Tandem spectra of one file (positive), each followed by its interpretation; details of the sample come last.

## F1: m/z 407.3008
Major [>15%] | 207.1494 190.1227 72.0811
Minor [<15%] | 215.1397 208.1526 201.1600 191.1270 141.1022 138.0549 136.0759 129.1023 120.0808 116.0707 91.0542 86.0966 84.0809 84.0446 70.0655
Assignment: Best ion formula, uncertain: C22H39N4O3+. Confidence 0.51. RT = 1.2 min

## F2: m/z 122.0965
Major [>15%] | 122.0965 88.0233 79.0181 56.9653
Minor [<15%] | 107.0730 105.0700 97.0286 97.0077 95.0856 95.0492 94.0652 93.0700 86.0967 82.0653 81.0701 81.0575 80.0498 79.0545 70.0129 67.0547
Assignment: The ion is C8H12N+. A better scan would help confirm this. Some main peaks are unassigned, so the spectrum may be mixed. RT = 1.2 min

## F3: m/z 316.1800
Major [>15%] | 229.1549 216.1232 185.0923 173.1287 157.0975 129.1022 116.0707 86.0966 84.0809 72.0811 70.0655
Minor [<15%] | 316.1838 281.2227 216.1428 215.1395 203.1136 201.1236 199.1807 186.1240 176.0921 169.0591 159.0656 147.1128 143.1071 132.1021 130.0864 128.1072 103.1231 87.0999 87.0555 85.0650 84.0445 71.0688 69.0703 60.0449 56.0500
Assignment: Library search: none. No confident formula. Low-mass fragments fit 116.0707 C5H10NO2+, 86.0966 C5H12N+, 84.0809 C5H10N+, 72.0811 C4H10N+, 70.0655 C4H8N+. Possible markers: 86.0966 (leucine or isoleucine immonium), 84.0809 (lysine or pipecolate immonium), 70.0655 (proline immonium). RT = 1.3 min

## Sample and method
Source: Homo sapiens
Instrument: Q Exactive
Clinical group: healthy
Method: C18 positive ESI, Q Exactive
Extract: ethanol-water (9:1)
Material: feces
Study: Amerindians UrbanizationGradient
